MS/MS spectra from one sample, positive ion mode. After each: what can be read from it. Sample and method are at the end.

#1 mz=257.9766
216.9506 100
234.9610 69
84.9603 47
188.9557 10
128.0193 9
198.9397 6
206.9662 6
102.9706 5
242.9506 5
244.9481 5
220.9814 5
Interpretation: Likely inorganic or metal-containing ion. RT 33 s.

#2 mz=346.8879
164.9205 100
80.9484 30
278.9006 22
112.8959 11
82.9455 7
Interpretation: Likely inorganic or metal-containing ion. RT 36 s.

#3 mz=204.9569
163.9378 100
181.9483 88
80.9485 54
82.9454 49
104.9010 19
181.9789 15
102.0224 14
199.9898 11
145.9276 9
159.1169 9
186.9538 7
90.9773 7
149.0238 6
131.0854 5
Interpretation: Likely inorganic or metal-containing ion. RT 36 s.

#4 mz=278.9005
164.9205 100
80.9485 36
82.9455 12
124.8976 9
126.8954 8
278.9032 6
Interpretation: Likely inorganic or metal-containing ion. RT 36 s.

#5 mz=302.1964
102.0917 100 C5H12NO+
302.1968 64 C15H28NO5+ precursor
123.1170 26 C9H15+
81.0705 7 C6H9+
84.0813 5 C5H10N+
Interpretation: Tentatively CC1(C)CC(OC(=O)CCC(=O)O)CC(C)(C)N1CCO or a related isomer (C15H27NO5, [M+H]+). RT 41 s.
Chance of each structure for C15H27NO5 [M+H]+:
  CC1(C)CC(OC(=O)CCC(=O)O)CC(C)(C)N1CCO (34%)
  CC1(C)CC(O)CC(C)(C)N1CCOC(=O)CCC(=O)O (7%)
  CCON1C(C)(C)CC(OC(=O)CCC(=O)O)CC1(C)C (3%)
  something else (56%)

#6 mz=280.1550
280.1557 100 C15H22NO4+ precursor
164.9204 3
262.1078 3
262.1458 2
234.1486 2 C14H20NO2+ (loss of CH2O2)
234.1132 2 C13H16NO3+ (loss of C2H6O)
248.1144 2
220.1344 2 C13H18NO2+ (loss of C2H4O2)
221.0191 2
182.1185 1 C10H16NO2+ (loss of C5H6O2)
194.1183 1 C11H16NO2+ (loss of C4H6O2)
164.1443 1 C11H18N+
104.1079 1 C5H14NO+
244.0967 1
Interpretation: Tentative composition C15H22NO4+. Another ion of the same compound would help confirm this. RT 42 s.

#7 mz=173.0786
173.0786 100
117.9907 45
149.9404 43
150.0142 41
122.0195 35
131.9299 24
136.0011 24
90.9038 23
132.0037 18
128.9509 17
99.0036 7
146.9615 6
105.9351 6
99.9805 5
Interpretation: Tentative composition C6H14NaO4+. The call may need more than this one scan. RT 43 s.

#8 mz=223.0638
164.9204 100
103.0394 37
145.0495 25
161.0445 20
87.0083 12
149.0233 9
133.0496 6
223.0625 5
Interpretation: Fragments with one fitting formula: 161.0445 C6H9O5+, 145.0495 C6H9O4+, 133.0496 C5H9O4+, 103.0394 C4H7O3+, 87.0083 C3H3O3+. RT 45 s.

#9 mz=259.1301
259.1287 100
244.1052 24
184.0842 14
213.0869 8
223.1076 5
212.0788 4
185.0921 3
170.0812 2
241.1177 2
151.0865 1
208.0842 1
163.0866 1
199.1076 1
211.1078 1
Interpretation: Fragments with one fitting formula: 170.0812 C8H12NO3+, 151.0865 C8H11N2O+. RT 51 s.

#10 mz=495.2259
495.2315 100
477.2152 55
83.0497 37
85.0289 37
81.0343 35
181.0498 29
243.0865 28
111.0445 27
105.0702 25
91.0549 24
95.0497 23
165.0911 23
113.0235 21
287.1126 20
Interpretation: Fragments with one fitting formula: 113.0235 C5H5O3+, 111.0445 C6H7O2+, 105.0702 C8H9+, 95.0497 C6H7O+, 91.0549 C7H7+, 85.0289 C4H5O2+, 83.0497 C5H7O+. RT 54 s.

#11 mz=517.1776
130.0500 100 C5H8NO3+
168.0656 78 C8H10NO3+
84.0451 62 C4H6NO+
259.0924 61 C10H15N2O6+
213.0874 50 C9H13N2O4+
196.0608 46 C9H10NO4+
241.0822 43 C10H13N2O5+
147.0762 40 C5H11N2O3+
471.1729 38 C19H27N4O10+ (loss of CH2O2)
102.0555 35 C4H8NO2+
150.0551 27 C8H8NO2+
342.1309 21 C14H20N3O7+
195.0771 20 C9H11N2O3+
453.1612 19 C16H27N3O12+•
Interpretation: Tentative composition C20H29N4O12+. RT 55 s.

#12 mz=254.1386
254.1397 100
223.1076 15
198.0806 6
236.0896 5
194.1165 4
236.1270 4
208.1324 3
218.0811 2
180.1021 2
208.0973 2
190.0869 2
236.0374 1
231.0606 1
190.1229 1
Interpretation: Ion formula C13H20NO4+; adduct and structure open. Another ion of the same compound would help confirm this. RT 57 s.

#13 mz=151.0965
89.0602 100 C4H9O2+ (*CCOCCO)
128.0193 16
100.0248 9
151.0960 6 C6H15O4+ precursor
105.0037 5
Interpretation: Likely Triethylene glycol, OCCOCCOCCO (C6H14O4, [M+H]+). RT 60 s.
Chance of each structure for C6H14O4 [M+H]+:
  Triethylene glycol, OCCOCCOCCO (80%)
  something else (20%)

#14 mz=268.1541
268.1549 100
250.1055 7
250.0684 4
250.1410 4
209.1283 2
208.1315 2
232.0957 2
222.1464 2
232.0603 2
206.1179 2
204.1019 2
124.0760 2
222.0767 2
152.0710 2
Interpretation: Ion formula C14H22NO4+; adduct and structure open. RT 62 s.

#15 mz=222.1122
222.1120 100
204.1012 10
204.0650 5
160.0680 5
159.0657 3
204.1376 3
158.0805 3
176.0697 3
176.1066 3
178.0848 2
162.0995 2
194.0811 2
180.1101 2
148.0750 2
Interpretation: Tentative composition C12H16NO3+. RT 64 s.

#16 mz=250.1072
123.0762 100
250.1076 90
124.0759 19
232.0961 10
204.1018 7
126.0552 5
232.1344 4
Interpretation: Tentative composition C13H16NO4+. RT 69 s.

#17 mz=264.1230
264.1235 100 C14H18NO4+ precursor
144.0655 46 C6H10NO3+
246.1123 6 C14H16NO3+ (loss of H2O)
190.0710 5
246.1489 3
218.1163 2
232.1178 2
246.0734 2
204.1010 2
202.1222 2 C13H16NO+ (loss of CH2O3)
Interpretation: Ion C14H18NO4+, likely [M+H]+ of C14H17NO4; structure open. RT 70 s.
Chance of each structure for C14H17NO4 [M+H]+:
  2-morpholin-4-yl-4-oxo-4-phenylbutanoic acid, O=C(CC(C(=O)O)N1CCOCC1)c1ccccc1 (31%)
  something else (69%)

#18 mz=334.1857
160.0968 100 C7H14NO3+
Interpretation: Tentative composition C15H28NO7+. Another ion of the same compound would help confirm this. RT 71 s.

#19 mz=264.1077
144.0655 100 C6H10NO3+
190.0710 12 C7H12NO5+ (loss of C3H6O2)
246.1124 7
Interpretation: Ion C10H18NO7+, likely [M+H]+ of C10H17NO7; structure open. RT 76 s.
Chance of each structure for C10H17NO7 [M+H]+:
  CC(O)C(NC(CCCC(=O)O)C(=O)O)C(=O)O (10%)
  2-acetamido-5-(2,3-dihydroxypropoxy)-5-oxopentanoic acid, CC(=O)NC(CCC(=O)OCC(O)CO)C(=O)O (8%)
  something else (82%)

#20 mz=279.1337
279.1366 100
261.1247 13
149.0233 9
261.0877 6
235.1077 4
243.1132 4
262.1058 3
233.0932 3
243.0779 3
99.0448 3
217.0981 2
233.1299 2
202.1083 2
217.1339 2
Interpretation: Losses from the precursor: H2O to 261.1247, 2 H2O to 243.1132, CH2O2 to 233.1299, C2H6O to 233.0932. Fragments with one fitting formula: 149.0233 C8H5O3+. RT 78 s.

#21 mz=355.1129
337.1030 100 C15H17N2O7+ (loss of H2O)
355.1097 87
337.1414 64
309.1085 36 C14H17N2O6+ (loss of CH2O2)
291.0969 35
319.0906 33
319.1242 30
338.0893 29
102.0556 25 C4H8NO2+
247.1073 20
281.1147 19 C13H17N2O5+ (loss of C2H2O3)
320.0790 18
338.1291 18
273.0837 17
Interpretation: Ion C15H19N2O8+, likely [M+H]+ of C15H18N2O8; structure open. RT 82 s.

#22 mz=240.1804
195.1228 100 C8H19O5+ (loss of C2H7N)
89.0602 52 C4H9O2+
133.0859 36
222.0752 25
99.0444 16 C5H7O2+
222.0402 16
222.1481 16
194.0803 11
222.1105 10
177.1126 8 C8H17O4+ (loss of C2H9NO)
194.1165 7
151.0971 7 C6H15O4+ (loss of C4H11NO)
180.1377 7
176.0700 7
Interpretation: Ion C10H26NO5+, likely [M+NH4]+ of C10H22O5; structure open. Likely class: Organooxygen compounds. A better scan would help confirm this. RT 83 s.
Chance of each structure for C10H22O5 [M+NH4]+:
  3,6,9,12-Tetraoxatetradecan-1-ol, CCOCCOCCOCCOCCO (39%)
  something else (61%)

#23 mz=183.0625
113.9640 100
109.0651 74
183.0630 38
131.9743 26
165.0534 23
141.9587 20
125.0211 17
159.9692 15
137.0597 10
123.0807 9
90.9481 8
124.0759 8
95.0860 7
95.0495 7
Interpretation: Ion C7H12NaO4+, likely [M+Na]+ of C7H12O4; structure open. RT 86 s.

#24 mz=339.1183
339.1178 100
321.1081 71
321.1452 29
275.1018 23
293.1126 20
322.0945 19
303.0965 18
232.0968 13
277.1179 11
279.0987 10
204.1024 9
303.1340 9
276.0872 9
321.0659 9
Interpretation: Ion C15H19N2O7+, likely [M+H]+ of C15H18N2O7; structure open. RT 88 s.

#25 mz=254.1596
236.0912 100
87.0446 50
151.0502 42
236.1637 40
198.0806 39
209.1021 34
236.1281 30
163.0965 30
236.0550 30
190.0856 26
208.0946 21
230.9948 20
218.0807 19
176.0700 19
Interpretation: Ion formula C10H24NO6+; adduct and structure open. A better scan would help confirm this. RT 108 s.

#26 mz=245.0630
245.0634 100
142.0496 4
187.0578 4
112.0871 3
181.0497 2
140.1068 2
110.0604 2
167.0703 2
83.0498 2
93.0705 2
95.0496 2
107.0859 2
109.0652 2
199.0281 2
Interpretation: Fragments with one fitting formula: 110.0604 C6H8NO+, 107.0859 C8H11+, 95.0496 C6H7O+, 93.0705 C7H9+. RT 109 s.

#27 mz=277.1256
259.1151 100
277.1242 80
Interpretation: Ranked ion formulas (unconfirmed): C16H21O2S+ (score 0.88, explains 65%). If right, neutral C16H20O2S, [M+H]+. Losses from the precursor: H2O to 259.1151. RT 121 s.

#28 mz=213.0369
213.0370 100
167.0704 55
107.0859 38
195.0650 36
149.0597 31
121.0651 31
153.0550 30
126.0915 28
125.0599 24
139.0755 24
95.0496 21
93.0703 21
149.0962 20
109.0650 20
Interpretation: Not annotated. RT 124 s.

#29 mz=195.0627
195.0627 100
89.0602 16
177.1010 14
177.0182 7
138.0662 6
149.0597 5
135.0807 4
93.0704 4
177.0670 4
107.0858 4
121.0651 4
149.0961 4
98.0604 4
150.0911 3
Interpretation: Ion C8H12NaO4+, likely [M+Na]+ of C8H12O4; structure open. RT 137 s.

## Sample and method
Source given for the study: environmental samples
Mass spectrometer: Q Exactive
Setting: coastal seawater pier
Material: seawater extracted on PPL resin
Dose: 100 ng
Storage ph: 2
Treatment: xenobiotic mix spike
Time: 20 h
Title: Ocean Xenobiotoc PPL Extraction Efficiency Experiment
Tags: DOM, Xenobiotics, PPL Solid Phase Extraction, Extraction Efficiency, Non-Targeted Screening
